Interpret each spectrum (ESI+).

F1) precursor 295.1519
93.069 ... 308 <C7H9+>
95.085 ... 841 <C7H11+>
105.069 ... 416 <C8H9+ (loss of C8H14O5)>
131.085 ... 475 <C10H11+ (loss of C6H12O5)>
133.102 ... 307
145.100 ... 1000 <C11H13+ (loss of C5H10O5)>
147.115 ... 284 <C11H15+ (loss of C5H8O5)>
159.117 ... 339 <C12H15+ (loss of C4H8O5)>
187.147 ... 962 <C14H19+ (loss of C2H4O5)>
237.109 ... 265
Best ion formula, uncertain: C16H23O5+. This spectrum alone may not be enough to confirm it. Eluted at 4.8 min.

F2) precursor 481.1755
306.278 ... 87
327.114 ... 232 <C26H15+ (loss of C3H10N2O5)>
328.116 ... 107
343.106 ... 323 <C21H15N2O3+ (loss of C8H10O2)>
355.110 ... 126 <C27H15O+ (loss of C2H10N2O4)>
370.094 ... 163
371.101 ... 1000 <C22H15N2O4+ (loss of C7H10O)>
372.107 ... 267 <C22H16N2O4+•>
383.104 ... 153 <C28H15O2+ (loss of CH10N2O3)>
439.166 ... 132 <C27H23N2O4+ (loss of C2H2O)>
Best ion formula, uncertain: C29H25N2O5+. Eluted at 4.8 min.
Ranked candidates for C29H24N2O5 [M+H]+: C=CC(C)(C)c1[nH]c2ccccc2c1C1=C(O)C(=O)C(c2c[nH]c3ccccc23)=C(OC(C)=O)C1=O (in silico), p=5%; CC(=O)OC1=C(c2c(CC=C(C)C)[nH]c3ccccc23)C(=O)C(O)=C(c2c[nH]c3ccccc23)C1=O (in silico), p=3%; C=CC(C)(C)c1[nH]c2ccccc2c1C1=C(OC(C)=O)C(=O)C(c2c[nH]c3ccccc23)=C(O)C1=O (in silico), p=3%; none of these, p=89%

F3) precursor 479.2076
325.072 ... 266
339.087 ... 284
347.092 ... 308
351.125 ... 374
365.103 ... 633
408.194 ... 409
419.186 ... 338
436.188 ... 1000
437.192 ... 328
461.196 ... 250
Precursor loses H2O to 461.196. Candidate ion formulas, none certain: C29H27N4O3+, score 0.15. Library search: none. Eluted at 4.9 min.

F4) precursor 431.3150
109.063 ... 228 <C7H9O+>
147.044 ... 464 <C9H7O2+>
147.115 ... 245 <C11H15+>
157.100 ... 450 <C12H13+>
173.132 ... 299 <C13H17+>
253.195 ... 756 <C19H25+ (loss of C8H18O4)>
254.198 ... 245
269.190 ... 352 <C19H25O+ (loss of C8H18O3)>
271.206 ... 767 <C19H27O+ (loss of C8H16O3)>
309.075 ... 1000
The ion is C27H43O4+. Eluted at 5.0 min.

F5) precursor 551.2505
123.042 ... 24
231.062 ... 27
233.080 ... 156 <C13H13O4+>
261.075 ... 1000 <C14H13O5+>
262.080 ... 159
366.096 ... 34
367.108 ... 53 <C23H15N2O3+ (loss of C11H20O2)>
371.105 ... 37
372.106 ... 28
440.170 ... 41
C34H35N2O5+; most likely C34H34N2O5 as [M+H]+. No structure assigned. A better scan would help confirm this. Eluted at 5.0 min.

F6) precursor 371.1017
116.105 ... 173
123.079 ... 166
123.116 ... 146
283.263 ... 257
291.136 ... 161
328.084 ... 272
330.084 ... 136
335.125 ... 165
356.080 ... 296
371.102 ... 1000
Precursor loses HCl to 335.125. Low-mass fragments fit 123.116 C9H15+. No formula scored well. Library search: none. Eluted at 5.0 min.

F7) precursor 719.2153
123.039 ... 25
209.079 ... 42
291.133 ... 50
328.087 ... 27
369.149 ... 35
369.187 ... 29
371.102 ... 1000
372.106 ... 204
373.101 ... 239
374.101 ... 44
Candidate ion formulas, none certain: C29H39N2O19+, score 0.10. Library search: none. Eluted at 5.0 min.

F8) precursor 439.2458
121.064 ... 26
121.099 ... 24
123.079 ... 29
135.043 ... 155 <C8H7O2+>
189.053 ... 35
197.077 ... 24
231.064 ... 1000 <C13H11O4+>
232.068 ... 118
371.100 ... 33
439.242 ... 55 <C27H35O5+ (precursor)>
Best ion formula, uncertain: C27H35O5+. Eluted at 5.1 min.

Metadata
Organism or sample type: Atrocalyx asturiensis
Instrument: impact HD
Preparation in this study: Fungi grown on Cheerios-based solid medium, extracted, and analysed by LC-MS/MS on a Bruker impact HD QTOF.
Material: fungal culture extract
Medium: Cheerios-based medium
Dataset: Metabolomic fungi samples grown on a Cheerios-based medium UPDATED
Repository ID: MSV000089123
